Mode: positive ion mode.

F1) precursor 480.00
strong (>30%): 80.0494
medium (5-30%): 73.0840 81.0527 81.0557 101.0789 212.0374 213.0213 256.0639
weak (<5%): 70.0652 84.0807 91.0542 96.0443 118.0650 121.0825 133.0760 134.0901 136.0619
Likely inorganic or metal-containing ion. A better scan would help confirm this. Observed at 1.3 min.

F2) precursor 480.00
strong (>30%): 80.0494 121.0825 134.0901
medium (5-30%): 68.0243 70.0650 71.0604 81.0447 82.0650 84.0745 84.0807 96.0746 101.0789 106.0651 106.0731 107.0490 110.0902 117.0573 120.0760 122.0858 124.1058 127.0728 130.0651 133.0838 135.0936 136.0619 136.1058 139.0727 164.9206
Likely inorganic or metal-containing ion. A better scan would help confirm this. Observed at 1.2 min.

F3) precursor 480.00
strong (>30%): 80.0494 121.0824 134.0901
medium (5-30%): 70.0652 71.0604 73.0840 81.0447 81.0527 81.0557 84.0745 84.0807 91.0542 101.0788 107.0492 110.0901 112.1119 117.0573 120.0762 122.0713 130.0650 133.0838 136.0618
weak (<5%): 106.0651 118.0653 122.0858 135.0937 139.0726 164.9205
Likely inorganic or metal-containing ion. A better scan would help confirm this. Observed at 1.2 min.

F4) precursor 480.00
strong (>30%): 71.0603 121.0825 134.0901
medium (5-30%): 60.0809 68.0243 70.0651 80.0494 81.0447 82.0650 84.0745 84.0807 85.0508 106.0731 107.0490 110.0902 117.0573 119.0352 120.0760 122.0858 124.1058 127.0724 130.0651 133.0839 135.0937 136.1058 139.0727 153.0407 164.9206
Likely inorganic or metal-containing ion. A better scan would help confirm this. Observed at 1.2 min.

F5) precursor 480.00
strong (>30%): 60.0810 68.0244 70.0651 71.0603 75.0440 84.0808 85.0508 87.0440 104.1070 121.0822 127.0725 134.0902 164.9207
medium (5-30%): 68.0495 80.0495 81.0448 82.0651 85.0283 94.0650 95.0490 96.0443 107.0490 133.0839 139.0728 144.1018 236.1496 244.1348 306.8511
Likely inorganic or metal-containing ion. A better scan would help confirm this. Observed at 1.2 min.

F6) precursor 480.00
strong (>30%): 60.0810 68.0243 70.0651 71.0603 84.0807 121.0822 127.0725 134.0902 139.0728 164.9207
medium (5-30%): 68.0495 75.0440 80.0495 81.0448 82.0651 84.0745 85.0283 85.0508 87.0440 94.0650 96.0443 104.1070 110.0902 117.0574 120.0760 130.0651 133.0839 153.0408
Likely inorganic or metal-containing ion. A better scan would help confirm this. Observed at 1.2 min.

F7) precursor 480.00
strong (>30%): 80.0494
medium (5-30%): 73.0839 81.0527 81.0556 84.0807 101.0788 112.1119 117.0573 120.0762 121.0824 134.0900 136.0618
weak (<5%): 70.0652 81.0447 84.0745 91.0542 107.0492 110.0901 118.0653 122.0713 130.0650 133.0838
Likely inorganic or metal-containing ion. A better scan would help confirm this. Observed at 1.2 min.

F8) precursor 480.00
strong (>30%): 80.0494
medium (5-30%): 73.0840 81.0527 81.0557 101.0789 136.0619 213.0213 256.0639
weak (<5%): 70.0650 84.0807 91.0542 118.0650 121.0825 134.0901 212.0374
Likely inorganic or metal-containing ion. A better scan would help confirm this. Observed at 1.2 min.

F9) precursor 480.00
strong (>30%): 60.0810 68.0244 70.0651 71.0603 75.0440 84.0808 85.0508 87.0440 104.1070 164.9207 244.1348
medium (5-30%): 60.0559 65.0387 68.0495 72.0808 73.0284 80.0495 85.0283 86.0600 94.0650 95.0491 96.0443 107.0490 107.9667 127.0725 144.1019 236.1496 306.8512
Likely inorganic or metal-containing ion. A better scan would help confirm this. Observed at 1.2 min.

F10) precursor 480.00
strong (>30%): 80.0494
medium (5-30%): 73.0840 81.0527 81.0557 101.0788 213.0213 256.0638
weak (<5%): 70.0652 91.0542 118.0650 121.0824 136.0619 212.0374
Likely inorganic or metal-containing ion. A better scan would help confirm this. Observed at 1.2 min.

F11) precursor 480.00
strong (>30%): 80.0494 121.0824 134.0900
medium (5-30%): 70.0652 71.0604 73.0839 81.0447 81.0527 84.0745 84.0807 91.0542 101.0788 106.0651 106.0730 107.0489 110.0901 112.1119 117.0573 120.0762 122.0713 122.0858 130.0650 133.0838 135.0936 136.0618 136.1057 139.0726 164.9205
Likely inorganic or metal-containing ion. A better scan would help confirm this. Observed at 1.2 min.

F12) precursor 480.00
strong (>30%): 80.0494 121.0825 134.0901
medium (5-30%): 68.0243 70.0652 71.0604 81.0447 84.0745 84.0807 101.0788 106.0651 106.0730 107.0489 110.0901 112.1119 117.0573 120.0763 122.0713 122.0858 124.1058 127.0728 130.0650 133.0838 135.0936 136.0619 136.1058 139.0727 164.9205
Likely inorganic or metal-containing ion. A better scan would help confirm this. Observed at 1.2 min.

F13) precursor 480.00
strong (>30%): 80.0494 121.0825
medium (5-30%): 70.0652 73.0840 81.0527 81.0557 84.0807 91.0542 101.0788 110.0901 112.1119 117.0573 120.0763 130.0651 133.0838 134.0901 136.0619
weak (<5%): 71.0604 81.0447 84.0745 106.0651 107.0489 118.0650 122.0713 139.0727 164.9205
Likely inorganic or metal-containing ion. A better scan would help confirm this. Observed at 1.2 min.

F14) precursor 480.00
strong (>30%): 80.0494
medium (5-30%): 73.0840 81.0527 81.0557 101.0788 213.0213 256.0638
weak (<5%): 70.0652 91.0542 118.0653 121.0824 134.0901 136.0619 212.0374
Likely inorganic or metal-containing ion. A better scan would help confirm this. Observed at 1.3 min.

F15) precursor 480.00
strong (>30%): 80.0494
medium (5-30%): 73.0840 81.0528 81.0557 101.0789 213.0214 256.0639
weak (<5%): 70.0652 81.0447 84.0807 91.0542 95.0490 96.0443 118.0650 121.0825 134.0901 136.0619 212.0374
Likely inorganic or metal-containing ion. A better scan would help confirm this. Observed at 1.3 min.

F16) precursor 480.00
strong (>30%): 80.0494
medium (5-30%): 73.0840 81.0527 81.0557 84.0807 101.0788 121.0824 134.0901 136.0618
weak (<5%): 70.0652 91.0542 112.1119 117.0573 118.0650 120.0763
Likely inorganic or metal-containing ion. A better scan would help confirm this. Observed at 1.2 min.

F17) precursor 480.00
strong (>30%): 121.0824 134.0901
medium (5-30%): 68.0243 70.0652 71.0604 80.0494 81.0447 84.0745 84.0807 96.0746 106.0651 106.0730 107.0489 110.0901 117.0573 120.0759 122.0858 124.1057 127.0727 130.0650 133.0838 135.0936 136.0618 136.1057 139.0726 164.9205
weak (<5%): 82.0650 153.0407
Likely inorganic or metal-containing ion. A better scan would help confirm this. Observed at 1.2 min.

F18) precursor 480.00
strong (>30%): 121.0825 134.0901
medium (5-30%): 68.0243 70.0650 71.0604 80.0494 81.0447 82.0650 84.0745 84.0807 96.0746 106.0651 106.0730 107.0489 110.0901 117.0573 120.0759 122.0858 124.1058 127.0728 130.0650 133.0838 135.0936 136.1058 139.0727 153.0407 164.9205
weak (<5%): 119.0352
Likely inorganic or metal-containing ion. A better scan would help confirm this. Observed at 1.2 min.

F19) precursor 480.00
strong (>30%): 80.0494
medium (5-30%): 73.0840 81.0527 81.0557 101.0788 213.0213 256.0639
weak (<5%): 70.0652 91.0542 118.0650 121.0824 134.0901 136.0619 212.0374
Likely inorganic or metal-containing ion. A better scan would help confirm this. Observed at 1.2 min.

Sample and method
Source given for the study: Water
Material: river water passive sampler extract
Method: in-house method, reversed-phase LC-HRMS
Repository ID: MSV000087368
